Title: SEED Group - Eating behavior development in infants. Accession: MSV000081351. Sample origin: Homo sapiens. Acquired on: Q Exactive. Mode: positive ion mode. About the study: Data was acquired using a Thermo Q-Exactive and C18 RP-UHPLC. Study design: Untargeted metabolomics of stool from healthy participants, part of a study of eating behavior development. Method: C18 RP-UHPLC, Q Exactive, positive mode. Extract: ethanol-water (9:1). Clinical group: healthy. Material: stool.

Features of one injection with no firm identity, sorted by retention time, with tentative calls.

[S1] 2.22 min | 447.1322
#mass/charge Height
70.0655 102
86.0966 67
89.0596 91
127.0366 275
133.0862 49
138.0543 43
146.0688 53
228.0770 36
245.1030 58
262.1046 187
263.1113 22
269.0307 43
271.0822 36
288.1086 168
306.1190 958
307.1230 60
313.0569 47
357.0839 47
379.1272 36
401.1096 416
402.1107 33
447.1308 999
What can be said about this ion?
Small ions: 89.0596 C4H9O2+, 86.0966 C5H12N+, 70.0655 C4H8N+.

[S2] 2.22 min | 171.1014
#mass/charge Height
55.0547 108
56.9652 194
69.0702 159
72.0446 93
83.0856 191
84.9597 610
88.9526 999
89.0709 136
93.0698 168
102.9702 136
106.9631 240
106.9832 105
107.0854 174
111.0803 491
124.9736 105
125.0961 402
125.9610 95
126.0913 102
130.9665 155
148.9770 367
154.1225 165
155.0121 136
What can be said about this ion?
C9H15O3+; most likely C9H14O3 as [M+H]+. No structure assigned. Much of the strong signal is not assigned to this ion.

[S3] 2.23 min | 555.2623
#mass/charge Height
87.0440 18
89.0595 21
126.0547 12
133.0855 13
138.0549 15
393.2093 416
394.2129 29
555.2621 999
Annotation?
C22H44NaO14+; most likely C22H44O14 as [M+Na]+. No structure assigned.
Fragment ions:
87.0440 C4H7O2+
89.0595 C4H9O2+
393.2093 C16H34NaO9+ loss of C6H10O5
555.2621 C22H44NaO14+ (precursor)
Ranked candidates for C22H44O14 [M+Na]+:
OCCOCCOCCOCCOCCOCCOCCOCCOC1OC(CO)C(O)C(O)C1O (in silico) 0.18
none of these 0.82

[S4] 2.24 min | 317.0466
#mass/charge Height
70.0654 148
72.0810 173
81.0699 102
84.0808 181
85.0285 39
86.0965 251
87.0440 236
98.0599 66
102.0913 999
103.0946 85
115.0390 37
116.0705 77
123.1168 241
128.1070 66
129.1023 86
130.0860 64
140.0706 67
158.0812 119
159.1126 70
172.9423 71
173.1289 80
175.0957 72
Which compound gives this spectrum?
Small ions: 116.0705 C5H10NO2+, 102.0913 C5H12NO+, 98.0599 C5H8NO+, 87.0440 C4H7O2+, 86.0965 C5H12N+, 84.0808 C5H10N+, 81.0699 C6H9+, 72.0810 C4H10N+, 70.0654 C4H8N+. Commonly read as 86.0965 (leucine or isoleucine immonium), 84.0808 (lysine or pipecolate immonium), though other structures fit.

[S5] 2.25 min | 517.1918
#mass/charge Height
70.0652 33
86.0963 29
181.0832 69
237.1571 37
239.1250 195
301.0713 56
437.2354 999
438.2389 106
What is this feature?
Ion formula probably C18H38NaO13S+. This ion alone may not settle the call.
Fragment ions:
437.2354 C18H38NaO10+ loss of SO3

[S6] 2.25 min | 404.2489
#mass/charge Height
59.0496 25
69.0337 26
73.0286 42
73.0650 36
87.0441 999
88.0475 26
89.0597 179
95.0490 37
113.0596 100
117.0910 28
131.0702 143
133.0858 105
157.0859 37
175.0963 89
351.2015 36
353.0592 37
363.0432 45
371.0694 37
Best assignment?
Ion formula probably C16H38NO10+. This ion alone may not settle the call.
Fragment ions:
73.0286 C3H5O2+
87.0441 C4H7O2+
89.0597 C4H9O2+
113.0596 C6H9O2+
131.0702 C6H11O3+
175.0963 C8H15O4+

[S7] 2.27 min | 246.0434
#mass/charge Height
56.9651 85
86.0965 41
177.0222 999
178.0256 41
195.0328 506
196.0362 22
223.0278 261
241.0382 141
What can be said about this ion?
Probably not a sample metabolite as such: calcium adduct ion, CaC11H12NO3+.

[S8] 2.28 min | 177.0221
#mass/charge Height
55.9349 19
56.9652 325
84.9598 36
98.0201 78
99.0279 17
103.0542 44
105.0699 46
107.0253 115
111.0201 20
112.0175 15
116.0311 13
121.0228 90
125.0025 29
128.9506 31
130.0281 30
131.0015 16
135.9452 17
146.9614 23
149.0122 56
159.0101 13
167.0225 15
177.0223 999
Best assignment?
No confident match or formula.
